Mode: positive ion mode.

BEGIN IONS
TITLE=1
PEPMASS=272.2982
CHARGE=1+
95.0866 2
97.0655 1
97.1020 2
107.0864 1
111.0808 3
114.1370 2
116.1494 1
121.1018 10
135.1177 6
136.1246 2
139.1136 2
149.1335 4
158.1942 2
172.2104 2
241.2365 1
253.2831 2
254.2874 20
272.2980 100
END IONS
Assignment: Precursor loses H2O to 254.2874. It comes off at 10.1 min.

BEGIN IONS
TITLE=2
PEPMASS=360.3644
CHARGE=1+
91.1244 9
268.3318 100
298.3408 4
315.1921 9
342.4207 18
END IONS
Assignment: The ion is C25H46N+. This scan alone may not settle the call. Much of the strong signal is not assigned to this ion. It comes off at 9.5 min.

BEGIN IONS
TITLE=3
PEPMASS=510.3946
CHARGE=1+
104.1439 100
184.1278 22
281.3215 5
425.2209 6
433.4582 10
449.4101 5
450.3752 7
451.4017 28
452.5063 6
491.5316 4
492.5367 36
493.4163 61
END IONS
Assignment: Tentative composition C26H57NO6P+. Much of the strong signal is not assigned to this ion. It comes off at 10.2 min.

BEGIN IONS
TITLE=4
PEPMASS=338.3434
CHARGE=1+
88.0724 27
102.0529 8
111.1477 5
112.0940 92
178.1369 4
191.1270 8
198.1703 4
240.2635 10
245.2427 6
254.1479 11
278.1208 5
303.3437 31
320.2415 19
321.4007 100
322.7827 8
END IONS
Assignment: Tentative composition C22H44NO+. This scan alone may not settle the call. Much of the strong signal is not assigned to this ion. It comes off at 9.1 min.

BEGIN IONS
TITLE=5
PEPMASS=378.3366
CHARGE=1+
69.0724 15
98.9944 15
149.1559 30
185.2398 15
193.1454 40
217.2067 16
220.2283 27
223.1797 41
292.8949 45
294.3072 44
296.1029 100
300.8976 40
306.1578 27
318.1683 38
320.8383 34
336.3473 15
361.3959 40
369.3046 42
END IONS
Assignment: The ion is C22H45NNaO2+. Another ion of the same compound would help confirm this. Much of the strong signal is not assigned to this ion. It comes off at 9.9 min.

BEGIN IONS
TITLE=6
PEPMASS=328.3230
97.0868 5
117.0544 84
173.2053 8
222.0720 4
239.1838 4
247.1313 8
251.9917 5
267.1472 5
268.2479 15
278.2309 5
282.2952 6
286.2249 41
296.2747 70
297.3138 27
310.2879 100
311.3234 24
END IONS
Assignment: Tentative composition C20H42NO2+. Much of the strong signal is not assigned to this ion. It comes off at 9.1 min.

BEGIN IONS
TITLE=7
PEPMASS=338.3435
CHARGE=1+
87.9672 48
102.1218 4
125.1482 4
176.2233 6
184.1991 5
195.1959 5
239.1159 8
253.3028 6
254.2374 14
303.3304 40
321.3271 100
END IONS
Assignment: Tentative composition C22H44NO+. This scan alone may not settle the call. Much of the strong signal is not assigned to this ion. It comes off at 10.4 min.

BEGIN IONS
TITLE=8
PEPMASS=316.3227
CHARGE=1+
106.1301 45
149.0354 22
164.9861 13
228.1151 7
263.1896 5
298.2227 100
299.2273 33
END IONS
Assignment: Tentative composition C19H42NO2+. Much of the strong signal is not assigned to this ion. It comes off at 9.7 min.

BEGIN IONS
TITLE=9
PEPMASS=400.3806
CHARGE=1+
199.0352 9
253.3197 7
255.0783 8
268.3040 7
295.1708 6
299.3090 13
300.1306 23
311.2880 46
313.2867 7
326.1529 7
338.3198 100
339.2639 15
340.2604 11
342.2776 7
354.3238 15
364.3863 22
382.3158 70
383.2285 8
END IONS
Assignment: Tentative composition C24H50NO3+. Much of the strong signal is not assigned to this ion. It comes off at 10.2 min.

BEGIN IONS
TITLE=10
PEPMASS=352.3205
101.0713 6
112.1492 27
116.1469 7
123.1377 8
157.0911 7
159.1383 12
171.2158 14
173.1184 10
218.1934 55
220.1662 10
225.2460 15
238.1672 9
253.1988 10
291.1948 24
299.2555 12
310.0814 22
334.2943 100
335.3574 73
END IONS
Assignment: The ion is C20H43NNaO2+. Another ion of the same compound would help confirm this. Much of the strong signal is not assigned to this ion. It comes off at 10.2 min.

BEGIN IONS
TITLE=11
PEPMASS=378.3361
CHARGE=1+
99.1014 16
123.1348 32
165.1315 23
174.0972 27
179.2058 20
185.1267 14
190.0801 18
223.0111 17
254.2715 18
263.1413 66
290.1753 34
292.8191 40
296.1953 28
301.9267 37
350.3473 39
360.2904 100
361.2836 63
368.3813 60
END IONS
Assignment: The ion is C22H45NNaO2+. Another ion of the same compound would help confirm this. Much of the strong signal is not assigned to this ion. It comes off at 10.4 min.

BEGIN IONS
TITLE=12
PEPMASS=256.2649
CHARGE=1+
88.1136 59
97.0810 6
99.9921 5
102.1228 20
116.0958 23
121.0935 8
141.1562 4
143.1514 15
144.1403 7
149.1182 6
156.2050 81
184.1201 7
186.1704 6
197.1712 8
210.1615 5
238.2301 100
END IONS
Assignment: Tentative composition C16H34NO+. Much of the strong signal is not assigned to this ion. It comes off at 9.4 min.

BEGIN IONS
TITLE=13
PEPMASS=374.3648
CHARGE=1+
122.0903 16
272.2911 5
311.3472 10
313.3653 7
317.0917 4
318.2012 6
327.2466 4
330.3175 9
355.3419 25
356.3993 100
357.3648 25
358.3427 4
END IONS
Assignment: Tentative composition C22H48NO3+. Another ion of the same compound would help confirm this. Much of the strong signal is not assigned to this ion. It comes off at 9.6 min.

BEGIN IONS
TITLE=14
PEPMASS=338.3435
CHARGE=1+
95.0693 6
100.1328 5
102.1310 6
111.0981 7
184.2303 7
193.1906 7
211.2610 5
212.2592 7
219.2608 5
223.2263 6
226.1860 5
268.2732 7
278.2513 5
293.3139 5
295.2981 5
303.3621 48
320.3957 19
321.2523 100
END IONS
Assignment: Tentative composition C22H44NO+. This scan alone may not settle the call. Much of the strong signal is not assigned to this ion. It comes off at 9.9 min.

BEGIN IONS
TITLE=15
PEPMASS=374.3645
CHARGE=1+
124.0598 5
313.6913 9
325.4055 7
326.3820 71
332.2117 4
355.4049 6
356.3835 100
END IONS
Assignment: Tentative composition C22H48NO3+. Another ion of the same compound would help confirm this. Much of the strong signal is not assigned to this ion. It comes off at 10.2 min.

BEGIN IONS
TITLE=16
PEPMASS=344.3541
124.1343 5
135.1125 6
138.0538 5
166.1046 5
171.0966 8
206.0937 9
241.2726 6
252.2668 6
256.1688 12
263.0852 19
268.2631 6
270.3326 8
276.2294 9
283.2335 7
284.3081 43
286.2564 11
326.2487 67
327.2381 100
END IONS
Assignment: Tentative composition C21H46NO2+. Much of the strong signal is not assigned to this ion. It comes off at 10.0 min.

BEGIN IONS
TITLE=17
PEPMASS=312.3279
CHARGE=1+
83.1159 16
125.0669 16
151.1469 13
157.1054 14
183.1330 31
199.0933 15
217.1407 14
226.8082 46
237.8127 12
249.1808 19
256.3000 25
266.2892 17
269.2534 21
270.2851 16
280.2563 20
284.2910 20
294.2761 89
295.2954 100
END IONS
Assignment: Tentative composition C20H42NO+. Much of the strong signal is not assigned to this ion. It comes off at 10.2 min.

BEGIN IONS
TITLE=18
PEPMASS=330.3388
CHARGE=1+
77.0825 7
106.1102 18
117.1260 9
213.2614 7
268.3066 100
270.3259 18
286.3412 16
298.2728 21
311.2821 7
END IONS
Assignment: The ion is C20H44NO2+. This scan alone may not settle the call. Much of the strong signal is not assigned to this ion. It comes off at 9.9 min.

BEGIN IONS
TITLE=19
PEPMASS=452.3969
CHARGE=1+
96.0271 5
117.0916 9 C6H13O2+
133.0867 100
151.0984 5
177.1130 27
192.8469 5
195.1240 8 C8H19O5+
239.1501 29 C10H23O6+
252.8401 5
272.1497 6
280.3025 19
298.3116 10
320.3963 5
323.9930 5
351.9513 5
401.3703 5
434.3041 8
435.3736 5
END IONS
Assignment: [M+NH4]+ of C24H50O6; a weak lead is CCCCCCCCCCCCCCOCCOCCOCCOCCOCCO or something close to it. Estimated probability 0.69. It comes off at 9.3 min.
Chance of each structure for C24H50O6 [M+NH4]+: CCCCCCCCCCCCCCOCCOCCOCCOCCOCCO, p=69% | none of these, p=31%

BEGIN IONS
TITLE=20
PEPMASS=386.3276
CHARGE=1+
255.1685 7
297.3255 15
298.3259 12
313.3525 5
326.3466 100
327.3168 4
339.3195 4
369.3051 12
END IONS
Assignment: Tentative composition C22H44NO4+. This scan alone may not settle the call. Much of the strong signal is not assigned to this ion. It comes off at 10.0 min.

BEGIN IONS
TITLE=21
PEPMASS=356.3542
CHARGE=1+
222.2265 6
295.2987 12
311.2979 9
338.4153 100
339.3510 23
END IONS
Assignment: The ion is C22H46NO2+. It comes off at 9.6 min.

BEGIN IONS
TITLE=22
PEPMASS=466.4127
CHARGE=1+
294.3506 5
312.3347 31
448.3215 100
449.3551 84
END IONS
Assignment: The ion is C25H56NO6+. This scan alone may not settle the call. Much of the strong signal is not assigned to this ion. It comes off at 10.3 min.

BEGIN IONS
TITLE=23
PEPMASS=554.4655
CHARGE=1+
97.1016 6 C7H13+
99.1170 4 C7H15+
117.0921 4 C6H13O2+
133.0867 100
177.1133 29
268.3013 4 C18H38N+
327.2018 6
366.8491 4
427.3122 4
449.7000 4
END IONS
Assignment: Likely formula C29H60O8 ([M+NH4]+, ion C29H64NO8+). Estimated probability 0.93. It comes off at 9.9 min.
Chance of each structure for C29H60O8 [M+NH4]+: CCCCCCCCCCCCCCCOCCOCCOCCOCCOCCOCCOCCO, p=30% | CC(C)CCCC(C)CCCC(C)CCOCCOCCOCCOCCOCCOCCOCCO, p=4% | none of these, p=66%

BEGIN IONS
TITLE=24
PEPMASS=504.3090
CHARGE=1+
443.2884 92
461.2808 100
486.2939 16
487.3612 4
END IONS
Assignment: Tentative composition C23H48NNaO7P+. This scan alone may not settle the call. It comes off at 9.6 min.

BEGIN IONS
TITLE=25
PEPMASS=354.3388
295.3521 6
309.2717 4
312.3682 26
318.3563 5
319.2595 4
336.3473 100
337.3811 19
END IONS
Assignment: Tentative composition C22H44NO2+. Much of the strong signal is not assigned to this ion. It comes off at 9.7 min.

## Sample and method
Species: Homo sapiens
Acquired on: LTQ Orbitrap Velos
Preparation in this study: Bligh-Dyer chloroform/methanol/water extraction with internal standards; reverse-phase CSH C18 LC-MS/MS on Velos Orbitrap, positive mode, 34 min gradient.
Material: cells
Time: 48 h
Strain: HEK293T
Treatment: viral protein NSP2 plasmid
Dataset: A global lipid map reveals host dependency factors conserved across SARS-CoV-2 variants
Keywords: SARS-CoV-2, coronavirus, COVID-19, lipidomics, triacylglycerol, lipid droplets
